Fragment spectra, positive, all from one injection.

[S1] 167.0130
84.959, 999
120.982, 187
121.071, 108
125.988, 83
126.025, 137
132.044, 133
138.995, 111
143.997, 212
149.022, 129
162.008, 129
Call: Reads as inorganic or metal-containing ion. Elutes at 1.5 min.

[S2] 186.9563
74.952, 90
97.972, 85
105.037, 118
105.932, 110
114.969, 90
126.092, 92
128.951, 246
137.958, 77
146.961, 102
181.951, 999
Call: Reads as inorganic or metal-containing ion. This scan alone may not settle the call. Elutes at 2.5 min.

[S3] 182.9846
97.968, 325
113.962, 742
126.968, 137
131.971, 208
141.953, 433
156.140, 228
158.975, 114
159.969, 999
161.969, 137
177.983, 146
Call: Reads as inorganic or metal-containing ion. Elutes at 2.5 min.

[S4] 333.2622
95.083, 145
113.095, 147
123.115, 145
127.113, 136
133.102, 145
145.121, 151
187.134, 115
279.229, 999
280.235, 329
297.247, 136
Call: The ion is C18H37O5+. This scan alone may not settle the call. Elutes at 3.4 min.

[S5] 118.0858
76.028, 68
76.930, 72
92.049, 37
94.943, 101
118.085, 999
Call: Tentative composition C5H12NO2+. Elutes at 3.6 min.

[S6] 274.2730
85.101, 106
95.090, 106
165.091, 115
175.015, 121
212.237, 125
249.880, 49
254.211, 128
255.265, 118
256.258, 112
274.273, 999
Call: Tentative composition C16H36NO2+. This scan alone may not settle the call. Elutes at 3.9 min.

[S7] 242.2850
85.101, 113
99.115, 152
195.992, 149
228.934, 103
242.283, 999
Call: The ion is C16H36N+. Elutes at 5.6 min.

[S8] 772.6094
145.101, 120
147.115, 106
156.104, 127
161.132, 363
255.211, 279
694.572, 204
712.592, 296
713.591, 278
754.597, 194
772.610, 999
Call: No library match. Formula: undetermined. Precursor loses H2O to 754.597. Elutes at 6.4 min.

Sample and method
MS platform: maXis
Run type: blank
Project: AMG 500 09202016
Tags: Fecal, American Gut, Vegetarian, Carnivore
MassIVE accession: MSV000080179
